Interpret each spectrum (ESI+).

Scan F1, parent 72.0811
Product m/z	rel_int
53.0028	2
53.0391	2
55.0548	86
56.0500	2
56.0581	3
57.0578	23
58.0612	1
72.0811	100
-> Best ion formula, uncertain: C4H10N+. (p = 0.87). Observed at 1.7 min.
Peaks: m/z 55.0548 C4H7+ (NH3 lost) | m/z 72.0811 C4H10N+ precursor

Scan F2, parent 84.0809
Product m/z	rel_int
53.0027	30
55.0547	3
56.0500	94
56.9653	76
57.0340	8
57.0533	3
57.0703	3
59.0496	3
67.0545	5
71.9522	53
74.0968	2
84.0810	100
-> Ion formula C5H10N+; adduct and structure open. Observed at 1.5 min.

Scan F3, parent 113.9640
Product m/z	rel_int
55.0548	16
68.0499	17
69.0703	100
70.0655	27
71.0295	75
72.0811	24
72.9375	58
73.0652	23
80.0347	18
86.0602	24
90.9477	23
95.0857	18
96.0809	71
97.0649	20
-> No formula scored well. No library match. Observed at 1.6 min.

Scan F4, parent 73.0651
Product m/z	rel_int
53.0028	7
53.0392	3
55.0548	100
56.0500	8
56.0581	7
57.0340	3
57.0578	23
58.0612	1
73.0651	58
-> Likely formula C4H8O ([M+H]+, ion C4H9O+). (p = 0.93). Observed at 1.5 min.
Peaks: m/z 55.0548 C4H7+ (H2O lost) | m/z 73.0651 C4H9O+ precursor
Possible structures for C4H8O [M+H]+ (probability): Tetrahydrofuran, C1CCOC1 (0.34) | Butanone, CCC(C)=O (0.08) | 2-methylpropanal, CC(C)C=O (0.06) | Cyclobutanol, OC1CCC1 (0.03) | not listed (0.49)

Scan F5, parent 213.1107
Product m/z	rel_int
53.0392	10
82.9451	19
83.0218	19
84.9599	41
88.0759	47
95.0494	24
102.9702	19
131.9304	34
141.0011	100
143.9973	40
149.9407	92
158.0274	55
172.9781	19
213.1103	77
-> Best ion formula, uncertain: C9H18NaO4+. Another ion of the same compound would help confirm this. Much of the strong signal is not assigned to this ion. Observed at 1.5 min.

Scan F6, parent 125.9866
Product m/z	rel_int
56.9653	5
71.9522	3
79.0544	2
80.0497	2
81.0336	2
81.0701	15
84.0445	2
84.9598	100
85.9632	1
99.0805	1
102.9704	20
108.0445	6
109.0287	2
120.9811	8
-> Likely calcium adduct ion: CaC3H4NO2+. (p = 0.65). Observed at 1.4 min.

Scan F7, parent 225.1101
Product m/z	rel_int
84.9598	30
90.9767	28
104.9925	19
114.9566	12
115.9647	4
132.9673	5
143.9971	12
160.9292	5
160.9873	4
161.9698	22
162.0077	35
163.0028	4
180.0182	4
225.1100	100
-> Best ion formula, uncertain: C10H18NaO4+. Much of the strong signal is not assigned to this ion. Observed at 1.6 min.

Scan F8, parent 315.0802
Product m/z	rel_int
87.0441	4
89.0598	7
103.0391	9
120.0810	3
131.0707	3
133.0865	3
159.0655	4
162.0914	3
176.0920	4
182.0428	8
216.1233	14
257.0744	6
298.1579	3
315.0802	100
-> Ion formula C10H16N2NaO8+; adduct and structure open. Class: Carboxylic acids and derivatives. (p = 0.98). Observed at 1.5 min.
Peaks: m/z 87.0441 C4H7O2+ | m/z 89.0598 C4H9O2+ | m/z 103.0391 C4H7O3+ | m/z 120.0810 C8H10N+ | m/z 131.0707 C6H11O3+ | m/z 133.0865 C6H13O3+ | m/z 159.0655 C7H11O4+ | m/z 176.0920 C7H14NO4+ | m/z 182.0428 C6H9NNaO4+ | m/z 257.0744 C8H14N2NaO6+ (C2H2O2 lost) | m/z 315.0802 C10H16N2NaO8+ precursor

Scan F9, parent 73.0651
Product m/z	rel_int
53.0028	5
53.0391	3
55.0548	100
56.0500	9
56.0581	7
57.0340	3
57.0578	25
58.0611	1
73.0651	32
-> Likely formula C4H8O ([M+H]+, ion C4H9O+). (p = 0.92). Observed at 1.6 min.
Peaks: m/z 55.0548 C4H7+ (H2O lost) | m/z 73.0651 C4H9O+ precursor
Possible structures for C4H8O [M+H]+ (probability): Tetrahydrofuran, C1CCOC1 (0.34) | Butanone, CCC(C)=O (0.08) | 2-methylpropanal, CC(C)C=O (0.06) | Cyclobutanol, OC1CCC1 (0.03) | not listed (0.49)

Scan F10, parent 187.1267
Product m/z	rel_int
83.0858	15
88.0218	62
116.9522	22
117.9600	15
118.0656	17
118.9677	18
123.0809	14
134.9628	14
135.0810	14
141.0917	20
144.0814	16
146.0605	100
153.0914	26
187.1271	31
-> Best ion formula, uncertain: C9H19N2S+. This spectrum alone may not be enough to confirm it. Much of the strong signal is not assigned to this ion. Observed at 1.7 min.

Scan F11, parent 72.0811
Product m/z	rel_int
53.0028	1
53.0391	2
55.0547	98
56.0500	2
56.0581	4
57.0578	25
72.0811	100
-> Best ion formula, uncertain: C4H10N+. (p = 0.87). Observed at 1.4 min.
Peaks: m/z 55.0547 C4H7+ (NH3 lost) | m/z 72.0811 C4H10N+ precursor

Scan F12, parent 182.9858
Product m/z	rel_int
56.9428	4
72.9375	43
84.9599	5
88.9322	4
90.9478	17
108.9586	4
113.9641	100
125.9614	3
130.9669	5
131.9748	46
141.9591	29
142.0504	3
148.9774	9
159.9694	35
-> Likely inorganic or metal-containing ion. (p = 0.80). Observed at 1.6 min.

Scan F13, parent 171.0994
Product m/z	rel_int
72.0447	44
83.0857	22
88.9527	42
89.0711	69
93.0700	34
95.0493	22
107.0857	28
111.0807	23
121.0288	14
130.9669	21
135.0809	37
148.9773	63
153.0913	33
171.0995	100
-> Ion formula C7H16NaO3+; adduct and structure open. Another ion of the same compound would help confirm this. Observed at 1.6 min.

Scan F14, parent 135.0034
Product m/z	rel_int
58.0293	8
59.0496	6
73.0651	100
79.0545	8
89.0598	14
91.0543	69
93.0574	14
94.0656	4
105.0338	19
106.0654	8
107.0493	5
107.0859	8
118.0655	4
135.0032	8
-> Ion formula C2H3N2O5+; adduct and structure open. Possibly formed in the source. Much of the strong signal is not assigned to this ion. Observed at 1.6 min.

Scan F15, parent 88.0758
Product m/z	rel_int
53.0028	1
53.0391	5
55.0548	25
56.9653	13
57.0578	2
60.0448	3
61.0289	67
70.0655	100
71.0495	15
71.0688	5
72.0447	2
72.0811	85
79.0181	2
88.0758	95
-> Likely formula C4H9NO ([M+H]+, ion C4H10NO+). Observed at 1.4 min.

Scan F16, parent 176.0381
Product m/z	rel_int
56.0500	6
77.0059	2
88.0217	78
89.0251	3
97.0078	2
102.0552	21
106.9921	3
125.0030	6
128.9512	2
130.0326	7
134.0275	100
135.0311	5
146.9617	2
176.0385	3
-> Best ion formula, uncertain: C6H10NO3S+. Class: Carboxylic acids and derivatives. (p = 0.74). Observed at 1.7 min.
Peaks: m/z 56.0500 C3H6N+ | m/z 88.0217 C3H6NS+ (C3H4O3 lost) | m/z 102.0552 C4H8NO2+ (C2H2OS lost) | m/z 130.0326 C5H8NOS+ (CH2O2 lost) | m/z 134.0275 C4H8NO2S+ (C2H2O lost) | m/z 176.0385 C6H10NO3S+ precursor

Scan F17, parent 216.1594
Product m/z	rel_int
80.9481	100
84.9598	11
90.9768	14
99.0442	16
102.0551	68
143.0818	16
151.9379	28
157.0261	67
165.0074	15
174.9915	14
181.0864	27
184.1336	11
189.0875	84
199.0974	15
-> Best ion formula, uncertain: C11H22NO3+. This scan alone may not settle the call. Much of the strong signal is not assigned to this ion. Observed at 1.4 min.

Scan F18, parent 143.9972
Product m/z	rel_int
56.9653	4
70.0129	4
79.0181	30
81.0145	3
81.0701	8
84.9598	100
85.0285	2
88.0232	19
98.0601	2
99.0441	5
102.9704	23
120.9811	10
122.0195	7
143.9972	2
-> Likely inorganic or metal-containing ion. This scan alone may not settle the call. (p = 0.78). Observed at 1.5 min.

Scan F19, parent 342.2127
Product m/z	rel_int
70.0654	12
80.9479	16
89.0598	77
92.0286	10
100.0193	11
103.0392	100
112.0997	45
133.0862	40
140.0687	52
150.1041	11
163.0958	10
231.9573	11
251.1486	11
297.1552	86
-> Likely formula C14H28O8 ([M+NH4]+, ion C14H32NO8+). (p = 0.89). Observed at 1.5 min.
Peaks: m/z 89.0598 C4H9O2+ | m/z 103.0392 C4H7O3+ | m/z 133.0862 C6H13O3+ | m/z 150.1041 C10H14O+• | m/z 163.0958 C7H15O4+ | m/z 251.1486 C11H23O6+ (C3H9NO2 lost) | m/z 297.1552 C12H25O8+ (C2H7N lost)
Possible structures for C14H28O8 [M+NH4]+ (probability): CCOC(=O)COCCOCCOCCOCCOCCO (0.18) | not listed (0.82)

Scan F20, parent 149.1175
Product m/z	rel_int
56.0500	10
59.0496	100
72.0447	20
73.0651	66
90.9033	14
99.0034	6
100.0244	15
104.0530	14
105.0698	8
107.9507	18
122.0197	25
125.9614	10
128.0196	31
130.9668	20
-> Likely formula C7H16O3 ([M+H]+, ion C7H17O3+). Observed at 1.4 min.

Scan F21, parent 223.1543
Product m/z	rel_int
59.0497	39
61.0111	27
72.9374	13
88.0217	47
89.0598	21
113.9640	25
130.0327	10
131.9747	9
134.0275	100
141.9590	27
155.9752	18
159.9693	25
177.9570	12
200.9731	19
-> Ion formula C10H23O5+; adduct and structure open. This scan alone may not settle the call. Much of the strong signal is not assigned to this ion. Observed at 1.7 min.

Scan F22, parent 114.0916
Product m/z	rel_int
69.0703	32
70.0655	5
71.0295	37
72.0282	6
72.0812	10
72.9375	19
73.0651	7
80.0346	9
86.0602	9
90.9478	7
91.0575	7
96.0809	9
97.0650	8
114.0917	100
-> Likely formula C6H11NO ([M+H]+, ion C6H12NO+). (p = 0.75). Observed at 1.7 min.
Peaks: m/z 69.0703 C5H9+ (CH3NO lost) | m/z 70.0655 C4H8N+ (C2H4O lost) | m/z 72.0812 C4H10N+ (C2H2O lost) | m/z 73.0651 C4H9O+ (C2H3N lost) | m/z 86.0602 C4H8NO+ (C2H4 lost) | m/z 96.0809 C6H10N+ (H2O lost) | m/z 97.0650 C6H9O+ (NH3 lost) | m/z 114.0917 C6H12NO+ precursor

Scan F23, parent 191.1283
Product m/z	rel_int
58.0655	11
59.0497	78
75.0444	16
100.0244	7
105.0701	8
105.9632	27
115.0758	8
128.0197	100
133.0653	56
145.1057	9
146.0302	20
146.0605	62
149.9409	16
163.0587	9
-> Likely formula C9H18O4 ([M+H]+, ion C9H19O4+). Much of the strong signal is not assigned to this ion. Observed at 1.6 min.

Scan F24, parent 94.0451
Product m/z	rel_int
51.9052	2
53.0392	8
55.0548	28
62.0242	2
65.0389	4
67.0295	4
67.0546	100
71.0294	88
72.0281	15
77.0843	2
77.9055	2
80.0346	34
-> No formula scored well. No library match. Observed at 1.4 min.

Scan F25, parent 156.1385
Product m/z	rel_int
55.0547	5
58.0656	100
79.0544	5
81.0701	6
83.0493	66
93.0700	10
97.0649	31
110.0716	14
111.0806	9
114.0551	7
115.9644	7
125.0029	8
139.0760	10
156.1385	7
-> [M+H]+ of C9H17NO; best candidate, uncertain: Triacetonamine, CC1(C)CC(=O)CC(C)(C)N1. (p = 0.65). Observed at 1.3 min.
Peaks: m/z 55.0547 C4H7+ | m/z 58.0656 C3H8N+ (C6H10O lost) | m/z 79.0544 C6H7+ (C3H11NO lost) | m/z 81.0701 C6H9+ (C3H9NO lost) | m/z 83.0493 C5H7O+ (C4H11N lost) | m/z 93.0700 C7H9+ (C2H9NO lost) | m/z 97.0649 C6H9O+ (C3H9N lost) | m/z 111.0806 C7H11O+ (C2H7N lost) | m/z 156.1385 C9H18NO+ precursor
Possible structures for C9H17NO [M+H]+ (probability): Triacetonamine, CC1(C)CC(=O)CC(C)(C)N1 (0.65) | 6-amino-2-methyloct-2-en-4-one, CCC(N)CC(=O)C=C(C)C (0.03) | not listed (0.32)

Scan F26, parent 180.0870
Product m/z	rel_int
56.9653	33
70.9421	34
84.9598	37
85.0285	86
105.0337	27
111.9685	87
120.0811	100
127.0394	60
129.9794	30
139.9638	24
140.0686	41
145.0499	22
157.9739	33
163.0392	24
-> Ion formula C6H14NO5+; adduct and structure open. Much of the strong signal is not assigned to this ion. Observed at 1.4 min.

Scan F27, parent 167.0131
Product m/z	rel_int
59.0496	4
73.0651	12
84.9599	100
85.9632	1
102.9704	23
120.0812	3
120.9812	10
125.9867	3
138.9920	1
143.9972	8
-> Likely inorganic or metal-containing ion. (p = 0.80). Observed at 1.5 min.

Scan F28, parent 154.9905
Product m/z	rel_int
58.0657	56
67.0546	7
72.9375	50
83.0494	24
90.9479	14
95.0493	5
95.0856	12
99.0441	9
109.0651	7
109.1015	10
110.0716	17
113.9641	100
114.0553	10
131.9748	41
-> Likely iron adduct ion: FeC4H7N2O+. (p = 0.93). Observed at 1.7 min.

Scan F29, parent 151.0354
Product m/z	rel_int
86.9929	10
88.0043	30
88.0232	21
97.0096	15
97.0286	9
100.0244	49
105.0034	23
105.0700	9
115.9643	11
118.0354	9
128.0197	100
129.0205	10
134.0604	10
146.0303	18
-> Likely magnesium adduct ion: MgC5H7N2O2+. (p = 0.81). Observed at 1.4 min.

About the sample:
Organism or sample type: Mus musculus
Mass spectrometer: Q Exactive
Time: 10 weeks
Material: blood plasma
Study: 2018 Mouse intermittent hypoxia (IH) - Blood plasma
